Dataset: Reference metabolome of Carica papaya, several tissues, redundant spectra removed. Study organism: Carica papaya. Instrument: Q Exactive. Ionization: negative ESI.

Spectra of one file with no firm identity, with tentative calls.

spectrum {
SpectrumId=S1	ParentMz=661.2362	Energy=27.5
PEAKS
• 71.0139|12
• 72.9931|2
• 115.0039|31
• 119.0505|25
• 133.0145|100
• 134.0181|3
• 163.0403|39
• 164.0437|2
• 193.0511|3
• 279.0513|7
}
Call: Small ions: 115.0039 C4H3O4-, 71.0139 C3H3O2-. Ranked ion formulas (unconfirmed): C30H37N4O13- (score 0.09, explains 96%). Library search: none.

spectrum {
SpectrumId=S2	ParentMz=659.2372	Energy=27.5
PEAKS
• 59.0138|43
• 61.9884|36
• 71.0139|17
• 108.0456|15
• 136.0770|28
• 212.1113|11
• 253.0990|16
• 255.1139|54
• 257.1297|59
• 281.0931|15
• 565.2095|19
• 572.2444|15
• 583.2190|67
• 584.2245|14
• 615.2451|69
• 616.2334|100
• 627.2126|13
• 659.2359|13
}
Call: Neutral losses: CH4O to 627.2126, HNCO to 616.2334. Small ions: 136.0770 C8H10NO-, 71.0139 C3H3O2-, 59.0138 C2H3O2-. No formula scored well. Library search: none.

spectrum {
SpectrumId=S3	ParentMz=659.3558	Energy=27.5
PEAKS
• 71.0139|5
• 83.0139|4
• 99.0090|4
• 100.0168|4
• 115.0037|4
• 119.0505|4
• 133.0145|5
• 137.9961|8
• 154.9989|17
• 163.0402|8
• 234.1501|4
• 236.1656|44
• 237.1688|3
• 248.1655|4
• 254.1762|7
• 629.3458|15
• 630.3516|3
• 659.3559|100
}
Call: Neutral losses: CH2O to 629.3458. Small ions: 115.0037 C4H3O4-, 99.0090 C4H3O3-, 83.0139 C4H3O2-, 71.0139 C3H3O2-. No formula scored well. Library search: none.

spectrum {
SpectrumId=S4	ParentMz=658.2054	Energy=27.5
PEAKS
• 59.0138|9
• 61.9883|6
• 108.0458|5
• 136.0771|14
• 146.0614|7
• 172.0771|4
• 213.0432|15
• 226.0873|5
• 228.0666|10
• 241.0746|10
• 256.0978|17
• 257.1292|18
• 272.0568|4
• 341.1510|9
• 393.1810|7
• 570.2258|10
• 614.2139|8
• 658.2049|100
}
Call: Small ions: 136.0771 C8H10NO-, 108.0458 C6H6NO-, 59.0138 C2H3O2-. No formula scored well. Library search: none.

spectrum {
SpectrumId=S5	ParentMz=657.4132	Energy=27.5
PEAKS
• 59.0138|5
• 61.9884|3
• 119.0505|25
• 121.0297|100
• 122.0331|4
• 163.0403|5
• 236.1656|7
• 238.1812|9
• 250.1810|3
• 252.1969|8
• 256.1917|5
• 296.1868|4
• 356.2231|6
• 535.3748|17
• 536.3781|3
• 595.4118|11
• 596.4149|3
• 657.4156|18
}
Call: Ranked ion formulas (unconfirmed): C37H57N2O8- (score 0.11, explains 97%). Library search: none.

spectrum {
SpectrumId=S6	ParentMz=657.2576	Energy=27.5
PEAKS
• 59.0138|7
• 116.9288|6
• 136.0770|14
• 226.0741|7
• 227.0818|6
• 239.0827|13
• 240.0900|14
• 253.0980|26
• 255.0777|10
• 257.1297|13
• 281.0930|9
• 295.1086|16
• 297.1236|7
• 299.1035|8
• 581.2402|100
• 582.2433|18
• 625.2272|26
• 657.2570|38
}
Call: Small ions: 136.0770 C8H10NO-, 59.0138 C2H3O2-. No formula scored well. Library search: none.

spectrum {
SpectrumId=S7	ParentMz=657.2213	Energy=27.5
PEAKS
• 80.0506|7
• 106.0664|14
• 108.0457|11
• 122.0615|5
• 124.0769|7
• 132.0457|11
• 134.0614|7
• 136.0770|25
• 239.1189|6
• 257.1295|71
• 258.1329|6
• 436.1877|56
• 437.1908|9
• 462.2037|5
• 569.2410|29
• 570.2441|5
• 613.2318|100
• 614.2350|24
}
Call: Neutral losses: CO2 to 613.2318. Small ions: 136.0770 C8H10NO-, 124.0769 C7H10NO-, 108.0457 C6H6NO-, 106.0664 C7H8N-, 80.0506 C5H6N-. No formula scored well. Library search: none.

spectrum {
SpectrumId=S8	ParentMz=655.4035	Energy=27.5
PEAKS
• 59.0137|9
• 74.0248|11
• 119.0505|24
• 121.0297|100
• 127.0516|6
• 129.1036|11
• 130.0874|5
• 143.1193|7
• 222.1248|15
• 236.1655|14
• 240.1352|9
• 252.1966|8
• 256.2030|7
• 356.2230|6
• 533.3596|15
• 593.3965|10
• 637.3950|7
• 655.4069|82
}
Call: Small ions: 143.1193 C7H15N2O-, 129.1036 C6H13N2O-, 127.0516 C5H7N2O2-, 74.0248 C2H4NO2-, 59.0137 C2H3O2-. No formula scored well. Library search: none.
